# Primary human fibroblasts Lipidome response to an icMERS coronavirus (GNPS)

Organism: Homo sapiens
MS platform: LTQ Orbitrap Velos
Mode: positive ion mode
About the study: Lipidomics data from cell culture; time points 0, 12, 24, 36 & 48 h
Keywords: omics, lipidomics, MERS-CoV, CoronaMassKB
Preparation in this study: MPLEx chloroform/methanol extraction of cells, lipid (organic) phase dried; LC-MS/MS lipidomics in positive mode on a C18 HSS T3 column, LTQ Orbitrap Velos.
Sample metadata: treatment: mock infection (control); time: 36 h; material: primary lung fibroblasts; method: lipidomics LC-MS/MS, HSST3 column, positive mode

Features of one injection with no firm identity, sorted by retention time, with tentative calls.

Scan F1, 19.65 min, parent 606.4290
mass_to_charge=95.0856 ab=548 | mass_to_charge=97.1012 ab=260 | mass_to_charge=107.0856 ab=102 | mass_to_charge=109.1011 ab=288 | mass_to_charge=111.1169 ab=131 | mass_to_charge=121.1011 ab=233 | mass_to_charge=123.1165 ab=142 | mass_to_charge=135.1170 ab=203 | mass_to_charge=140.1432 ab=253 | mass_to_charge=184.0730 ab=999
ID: Fragments with one fitting formula: 140.1432 C9H18N+, 135.1170 C10H15+, 123.1165 C9H15+, 121.1011 C9H13+, 111.1169 C8H15+, 109.1011 C8H13+, 107.0856 C8H11+, 97.1012 C7H13+, 95.0856 C7H11+. No formula scored well. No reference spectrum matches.

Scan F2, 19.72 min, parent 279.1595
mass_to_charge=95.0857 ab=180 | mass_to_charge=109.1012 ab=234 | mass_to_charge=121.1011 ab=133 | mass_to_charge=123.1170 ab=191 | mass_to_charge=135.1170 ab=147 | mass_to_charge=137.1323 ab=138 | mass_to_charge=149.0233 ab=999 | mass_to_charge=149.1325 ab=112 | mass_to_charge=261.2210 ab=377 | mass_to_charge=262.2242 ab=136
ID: C16H23O4+; most likely C16H22O4 as [M+H]+. No structure assigned. Confidence 0.95.
Peak formulas, by exact mass: 95.0857 C7H11+ | 109.1012 C8H13+ | 121.1011 C9H13+ | 123.1170 C9H15+ | 135.1170 C10H15+ | 137.1323 C10H17+ | 149.0233 C8H5O3+ | 149.1325 C11H17+
Structure candidates for C16H22O4 [M+H]+, most likely first: Dibutyl phthalate, CCCCOC(=O)c1ccccc1C(=O)OCCCC, p=0.20 | Diisobutyl phthalate, CC(C)COC(=O)c1ccccc1C(=O)OCC(C)C, p=0.11 | MEHP, CCCCC(CC)COC(=O)c1ccccc1C(=O)O, p=0.06 | Octyl hydrogen phthalate, CCCCCCCCOC(=O)c1ccccc1C(=O)O, p=0.04 | none of these, p=0.59

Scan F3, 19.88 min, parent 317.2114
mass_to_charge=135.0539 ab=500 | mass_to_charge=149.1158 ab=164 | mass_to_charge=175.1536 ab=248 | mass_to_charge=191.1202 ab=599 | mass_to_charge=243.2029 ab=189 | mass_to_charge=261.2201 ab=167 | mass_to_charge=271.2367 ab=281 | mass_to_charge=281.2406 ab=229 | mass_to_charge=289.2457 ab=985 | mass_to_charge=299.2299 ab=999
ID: Composition C20H29O3+; not identified further. This scan alone may not settle the call.

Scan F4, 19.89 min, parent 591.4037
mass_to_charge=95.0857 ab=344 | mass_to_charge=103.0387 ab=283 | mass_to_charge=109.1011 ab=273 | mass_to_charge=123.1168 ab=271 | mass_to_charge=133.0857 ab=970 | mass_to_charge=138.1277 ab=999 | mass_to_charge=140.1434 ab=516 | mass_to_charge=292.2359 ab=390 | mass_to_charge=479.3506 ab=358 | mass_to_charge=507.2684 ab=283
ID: Fragments with one fitting formula: 140.1434 C9H18N+, 138.1277 C9H16N+, 123.1168 C9H15+, 109.1011 C8H13+, 103.0387 C4H7O3+, 95.0857 C7H11+. No formula scored well. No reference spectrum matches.

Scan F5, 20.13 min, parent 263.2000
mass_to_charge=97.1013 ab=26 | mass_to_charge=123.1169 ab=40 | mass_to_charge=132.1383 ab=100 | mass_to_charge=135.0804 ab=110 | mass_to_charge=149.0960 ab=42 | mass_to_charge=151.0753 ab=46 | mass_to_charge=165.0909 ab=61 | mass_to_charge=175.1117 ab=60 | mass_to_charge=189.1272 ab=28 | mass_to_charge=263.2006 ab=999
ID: C17H27O2+; most likely C17H26O2 as [M+H]+. No structure assigned. Confidence 0.76.
Peak formulas, by exact mass: 97.1013 C7H13+ | 123.1169 C9H15+ | 135.0804 C9H11O+ | 149.0960 C10H13O+ | 151.0753 C9H11O2+ | 165.0909 C10H13O2+ | 175.1117 C12H15O+ | 189.1272 C13H17O+ | 263.2006 precursor

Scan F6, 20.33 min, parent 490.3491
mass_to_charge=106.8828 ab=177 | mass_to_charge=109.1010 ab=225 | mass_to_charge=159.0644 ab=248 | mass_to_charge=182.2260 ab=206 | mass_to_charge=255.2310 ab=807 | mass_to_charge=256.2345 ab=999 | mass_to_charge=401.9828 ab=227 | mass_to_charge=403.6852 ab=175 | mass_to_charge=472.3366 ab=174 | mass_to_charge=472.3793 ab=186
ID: Mass differences fit H2O to 472.3366. Fragments with one fitting formula: 109.1010 C8H13+. No formula scored well. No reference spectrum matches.

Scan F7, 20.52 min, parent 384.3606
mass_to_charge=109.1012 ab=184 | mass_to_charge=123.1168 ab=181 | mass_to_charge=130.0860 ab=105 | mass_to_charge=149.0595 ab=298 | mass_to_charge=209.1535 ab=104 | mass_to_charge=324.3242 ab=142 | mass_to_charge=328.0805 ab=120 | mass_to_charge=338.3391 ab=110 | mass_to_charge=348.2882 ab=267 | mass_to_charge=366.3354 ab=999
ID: Fragments with one fitting formula: 123.1168 C9H15+, 109.1012 C8H13+. No formula scored well. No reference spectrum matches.

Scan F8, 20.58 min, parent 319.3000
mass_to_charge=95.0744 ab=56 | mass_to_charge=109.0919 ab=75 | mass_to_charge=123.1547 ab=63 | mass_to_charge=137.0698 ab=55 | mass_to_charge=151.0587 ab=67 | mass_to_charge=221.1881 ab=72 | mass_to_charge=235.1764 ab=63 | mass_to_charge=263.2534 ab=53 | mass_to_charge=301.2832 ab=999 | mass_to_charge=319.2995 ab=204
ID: Composition C22H39O+; not identified further. This scan alone may not settle the call. Some main peaks are unassigned, so the spectrum may be mixed.

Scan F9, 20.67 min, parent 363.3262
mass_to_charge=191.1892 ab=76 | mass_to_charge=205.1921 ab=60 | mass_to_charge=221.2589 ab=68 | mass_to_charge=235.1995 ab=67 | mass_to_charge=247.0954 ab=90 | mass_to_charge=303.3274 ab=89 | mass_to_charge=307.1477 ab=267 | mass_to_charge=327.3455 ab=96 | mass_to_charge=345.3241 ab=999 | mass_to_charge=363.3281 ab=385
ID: Tentative composition C24H43O2+. This scan alone may not settle the call. Some main peaks are unassigned, so the spectrum may be mixed.

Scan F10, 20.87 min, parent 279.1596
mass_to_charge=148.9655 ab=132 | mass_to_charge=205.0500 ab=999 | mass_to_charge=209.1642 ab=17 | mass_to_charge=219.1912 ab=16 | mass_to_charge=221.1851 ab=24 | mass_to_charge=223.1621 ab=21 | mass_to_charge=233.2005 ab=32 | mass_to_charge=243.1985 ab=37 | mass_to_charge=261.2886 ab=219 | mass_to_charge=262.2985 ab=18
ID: Composition C16H23O4+; not identified further. This scan alone may not settle the call. Some main peaks are unassigned, so the spectrum may be mixed.

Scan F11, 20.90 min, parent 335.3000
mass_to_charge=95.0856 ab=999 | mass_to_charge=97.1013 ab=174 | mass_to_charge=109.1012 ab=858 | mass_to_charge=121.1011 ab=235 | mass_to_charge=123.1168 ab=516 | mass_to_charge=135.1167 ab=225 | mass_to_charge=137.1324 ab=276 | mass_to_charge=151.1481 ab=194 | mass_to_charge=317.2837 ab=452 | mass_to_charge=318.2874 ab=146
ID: Fragments with one fitting formula: 135.1167 C10H15+, 123.1168 C9H15+, 121.1011 C9H13+, 109.1012 C8H13+, 97.1013 C7H13+, 95.0856 C7H11+. No formula scored well. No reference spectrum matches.

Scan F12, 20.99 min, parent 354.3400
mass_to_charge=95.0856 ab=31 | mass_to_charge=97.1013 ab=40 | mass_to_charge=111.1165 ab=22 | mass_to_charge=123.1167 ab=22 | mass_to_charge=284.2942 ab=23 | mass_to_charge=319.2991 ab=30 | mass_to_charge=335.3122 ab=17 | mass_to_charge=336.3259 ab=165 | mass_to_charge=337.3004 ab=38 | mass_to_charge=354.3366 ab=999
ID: Fragments with one fitting formula: 123.1167 C9H15+, 111.1165 C8H15+, 97.1013 C7H13+, 95.0856 C7H11+. No formula scored well. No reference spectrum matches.

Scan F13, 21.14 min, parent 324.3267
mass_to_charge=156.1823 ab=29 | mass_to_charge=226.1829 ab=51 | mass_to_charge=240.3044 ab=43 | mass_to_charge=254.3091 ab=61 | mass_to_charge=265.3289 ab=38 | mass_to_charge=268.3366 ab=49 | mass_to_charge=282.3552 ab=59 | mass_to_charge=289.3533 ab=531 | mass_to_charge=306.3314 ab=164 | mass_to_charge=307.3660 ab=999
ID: Composition C21H42NO+; not identified further. This scan alone may not settle the call. Some main peaks are unassigned, so the spectrum may be mixed.

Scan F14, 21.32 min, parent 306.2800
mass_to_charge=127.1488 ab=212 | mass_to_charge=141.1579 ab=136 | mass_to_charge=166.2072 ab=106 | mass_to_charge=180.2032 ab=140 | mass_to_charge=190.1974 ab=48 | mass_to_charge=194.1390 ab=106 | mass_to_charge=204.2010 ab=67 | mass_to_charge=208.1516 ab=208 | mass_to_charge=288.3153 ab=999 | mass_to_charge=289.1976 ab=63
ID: Composition C20H36NO+; not identified further. This scan alone may not settle the call. Some main peaks are unassigned, so the spectrum may be mixed.

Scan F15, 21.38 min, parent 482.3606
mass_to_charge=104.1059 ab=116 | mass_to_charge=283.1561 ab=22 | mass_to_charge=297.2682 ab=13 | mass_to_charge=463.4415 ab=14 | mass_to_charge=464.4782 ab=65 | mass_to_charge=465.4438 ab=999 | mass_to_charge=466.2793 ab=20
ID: Composition C24H53NO6P+; not identified further. This scan alone may not settle the call. Some main peaks are unassigned, so the spectrum may be mixed.

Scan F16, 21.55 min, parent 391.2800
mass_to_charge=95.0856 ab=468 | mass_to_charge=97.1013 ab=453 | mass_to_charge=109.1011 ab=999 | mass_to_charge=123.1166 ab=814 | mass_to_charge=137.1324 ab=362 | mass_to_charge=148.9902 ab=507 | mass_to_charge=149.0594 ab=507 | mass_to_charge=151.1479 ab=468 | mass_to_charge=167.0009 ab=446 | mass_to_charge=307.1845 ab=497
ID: Fragments with one fitting formula: 151.1479 C11H19+, 137.1324 C10H17+, 123.1166 C9H15+, 109.1011 C8H13+, 97.1013 C7H13+, 95.0856 C7H11+. No formula scored well. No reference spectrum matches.

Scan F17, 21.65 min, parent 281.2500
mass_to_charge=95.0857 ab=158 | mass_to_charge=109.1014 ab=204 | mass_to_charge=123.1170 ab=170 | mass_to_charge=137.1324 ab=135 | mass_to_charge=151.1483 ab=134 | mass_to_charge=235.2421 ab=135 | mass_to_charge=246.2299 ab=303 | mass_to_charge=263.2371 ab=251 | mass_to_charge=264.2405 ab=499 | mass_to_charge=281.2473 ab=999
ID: Tentative composition C18H33O2+. Confidence 0.73.
Peak formulas, by exact mass: 95.0857 C7H11+ | 109.1014 C8H13+ | 123.1170 C9H15+ | 137.1324 C10H17+ | 151.1483 C11H19+ | 235.2421 C17H31+ | 263.2371 C18H31O+ | 281.2473 precursor

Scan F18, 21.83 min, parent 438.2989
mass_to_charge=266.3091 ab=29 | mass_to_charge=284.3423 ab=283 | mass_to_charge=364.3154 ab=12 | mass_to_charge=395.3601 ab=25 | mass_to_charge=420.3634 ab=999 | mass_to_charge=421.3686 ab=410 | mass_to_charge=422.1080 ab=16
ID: Composition C21H45NO6P+; not identified further. This scan alone may not settle the call. Some main peaks are unassigned, so the spectrum may be mixed.

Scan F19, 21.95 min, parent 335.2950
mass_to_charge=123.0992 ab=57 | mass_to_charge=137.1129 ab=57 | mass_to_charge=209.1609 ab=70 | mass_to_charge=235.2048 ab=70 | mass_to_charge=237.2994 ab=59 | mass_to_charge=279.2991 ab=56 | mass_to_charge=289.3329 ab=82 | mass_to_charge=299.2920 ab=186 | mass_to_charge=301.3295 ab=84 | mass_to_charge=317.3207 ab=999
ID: Tentative composition C22H39O2+. Some main peaks are unassigned, so the spectrum may be mixed.

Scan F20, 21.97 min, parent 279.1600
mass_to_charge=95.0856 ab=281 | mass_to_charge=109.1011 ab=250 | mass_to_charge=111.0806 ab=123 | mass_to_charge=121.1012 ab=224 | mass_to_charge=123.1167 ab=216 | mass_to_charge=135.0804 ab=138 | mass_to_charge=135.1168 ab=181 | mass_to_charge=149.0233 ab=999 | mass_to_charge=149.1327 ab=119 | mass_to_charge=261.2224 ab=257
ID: C16H23O4+; most likely C16H22O4 as [M+H]+. No structure assigned. Confidence 0.94.
Peak formulas, by exact mass: 95.0856 C7H11+ | 109.1011 C8H13+ | 111.0806 C7H11O+ | 121.1012 C9H13+ | 123.1167 C9H15+ | 135.0804 C9H11O+ | 135.1168 C10H15+ | 149.0233 C8H5O3+ | 149.1327 C11H17+
Structure candidates for C16H22O4 [M+H]+, most likely first: Dibutyl phthalate, CCCCOC(=O)c1ccccc1C(=O)OCCCC, p=0.20 | Diisobutyl phthalate, CC(C)COC(=O)c1ccccc1C(=O)OCC(C)C, p=0.11 | MEHP, CCCCC(CC)COC(=O)c1ccccc1C(=O)O, p=0.06 | Octyl hydrogen phthalate, CCCCCCCCOC(=O)c1ccccc1C(=O)O, p=0.04 | none of these, p=0.59

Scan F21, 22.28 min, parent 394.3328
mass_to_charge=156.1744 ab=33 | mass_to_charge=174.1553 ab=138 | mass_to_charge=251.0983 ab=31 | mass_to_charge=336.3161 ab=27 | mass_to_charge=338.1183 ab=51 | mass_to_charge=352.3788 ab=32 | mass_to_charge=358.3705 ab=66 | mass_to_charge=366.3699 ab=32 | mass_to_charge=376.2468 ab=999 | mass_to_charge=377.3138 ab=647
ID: Composition C24H44NO3+; not identified further. This scan alone may not settle the call.

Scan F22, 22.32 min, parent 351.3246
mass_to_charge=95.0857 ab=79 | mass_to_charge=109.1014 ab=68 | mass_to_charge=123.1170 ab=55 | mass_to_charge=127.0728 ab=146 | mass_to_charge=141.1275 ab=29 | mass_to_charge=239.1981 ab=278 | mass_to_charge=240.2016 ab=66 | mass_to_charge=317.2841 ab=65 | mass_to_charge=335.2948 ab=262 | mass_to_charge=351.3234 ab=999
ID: C19H39N6+; most likely C19H38N6 as [M+H]+. No structure assigned. This scan alone may not settle the call. Confidence 0.74.
Peak formulas, by exact mass: 95.0857 C7H11+ | 109.1014 C8H13+ | 123.1170 C9H15+ | 239.1981 C11H23N6+ | 351.3234 precursor
Structure candidates for C19H38N6 [M+H]+, most likely first: CC(C)(C)CC(C)(C)Nc1nc(N)nc(NC(C)(C)CC(C)(C)C)n1 (in silico), p=0.13 | none of these, p=0.87

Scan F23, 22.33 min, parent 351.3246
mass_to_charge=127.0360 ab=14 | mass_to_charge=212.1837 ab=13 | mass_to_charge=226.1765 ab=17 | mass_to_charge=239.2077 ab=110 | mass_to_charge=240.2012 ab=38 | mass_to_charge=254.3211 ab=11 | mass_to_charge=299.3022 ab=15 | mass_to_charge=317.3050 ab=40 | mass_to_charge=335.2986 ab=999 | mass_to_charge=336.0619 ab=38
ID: Tentative composition C19H39N6+. This scan alone may not settle the call. Some main peaks are unassigned, so the spectrum may be mixed.

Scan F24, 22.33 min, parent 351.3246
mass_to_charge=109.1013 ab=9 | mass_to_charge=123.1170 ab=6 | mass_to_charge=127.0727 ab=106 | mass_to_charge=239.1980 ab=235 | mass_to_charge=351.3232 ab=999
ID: C19H39N6+; most likely C19H38N6 as [M+H]+. No structure assigned. Confidence 0.80.
Peak formulas, by exact mass: 239.1980 C11H23N6+ | 351.3232 precursor
Structure candidates for C19H38N6 [M+H]+, most likely first: CC(C)(C)CC(C)(C)Nc1nc(N)nc(NC(C)(C)CC(C)(C)C)n1 (in silico), p=0.18 | none of these, p=0.82

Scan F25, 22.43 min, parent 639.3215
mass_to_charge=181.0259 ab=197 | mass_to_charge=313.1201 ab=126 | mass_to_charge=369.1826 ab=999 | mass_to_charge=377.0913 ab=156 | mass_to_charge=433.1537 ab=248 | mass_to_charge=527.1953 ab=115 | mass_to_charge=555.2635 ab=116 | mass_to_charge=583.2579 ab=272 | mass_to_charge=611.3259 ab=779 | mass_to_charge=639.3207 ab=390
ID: Mass differences fit CO to 611.3259, C4H8 to 583.2579. No formula scored well. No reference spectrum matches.

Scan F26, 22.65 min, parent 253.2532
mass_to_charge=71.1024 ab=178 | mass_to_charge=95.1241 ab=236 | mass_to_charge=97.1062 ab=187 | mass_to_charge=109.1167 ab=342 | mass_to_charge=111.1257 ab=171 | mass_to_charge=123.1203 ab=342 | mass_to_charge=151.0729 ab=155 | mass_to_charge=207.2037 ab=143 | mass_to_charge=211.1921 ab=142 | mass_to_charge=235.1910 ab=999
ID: Tentative composition C17H33O+. This scan alone may not settle the call. Some main peaks are unassigned, so the spectrum may be mixed.

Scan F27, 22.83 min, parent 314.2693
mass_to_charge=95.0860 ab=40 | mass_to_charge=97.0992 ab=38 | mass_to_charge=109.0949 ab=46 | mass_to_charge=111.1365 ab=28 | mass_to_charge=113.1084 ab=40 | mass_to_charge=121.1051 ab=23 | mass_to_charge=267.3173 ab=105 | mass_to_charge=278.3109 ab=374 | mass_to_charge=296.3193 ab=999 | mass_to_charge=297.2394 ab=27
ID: Tentative composition C18H36NO3+. Some main peaks are unassigned, so the spectrum may be mixed.

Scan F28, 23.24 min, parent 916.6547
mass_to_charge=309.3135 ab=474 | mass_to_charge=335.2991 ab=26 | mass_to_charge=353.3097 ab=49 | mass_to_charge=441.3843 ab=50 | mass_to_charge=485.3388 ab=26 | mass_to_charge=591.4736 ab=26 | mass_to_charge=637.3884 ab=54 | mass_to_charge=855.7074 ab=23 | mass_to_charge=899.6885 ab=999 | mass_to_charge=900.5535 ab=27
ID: Tentative composition C46H94NO16+. This scan alone may not settle the call. Some main peaks are unassigned, so the spectrum may be mixed.

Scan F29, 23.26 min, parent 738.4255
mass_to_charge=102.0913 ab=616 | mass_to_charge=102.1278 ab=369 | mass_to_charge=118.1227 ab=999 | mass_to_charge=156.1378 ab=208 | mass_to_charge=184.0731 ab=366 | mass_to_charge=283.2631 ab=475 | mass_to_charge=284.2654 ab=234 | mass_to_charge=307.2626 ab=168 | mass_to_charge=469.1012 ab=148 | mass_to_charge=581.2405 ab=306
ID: Fragments with one fitting formula: 118.1227 C6H16NO+, 102.1278 C6H16N+. No formula scored well. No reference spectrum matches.

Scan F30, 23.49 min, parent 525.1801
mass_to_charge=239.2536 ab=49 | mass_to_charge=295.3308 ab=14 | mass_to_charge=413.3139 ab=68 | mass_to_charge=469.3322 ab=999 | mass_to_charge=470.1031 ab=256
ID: Tentative composition C25H35O8P2+. This scan alone may not settle the call. Some main peaks are unassigned, so the spectrum may be mixed.
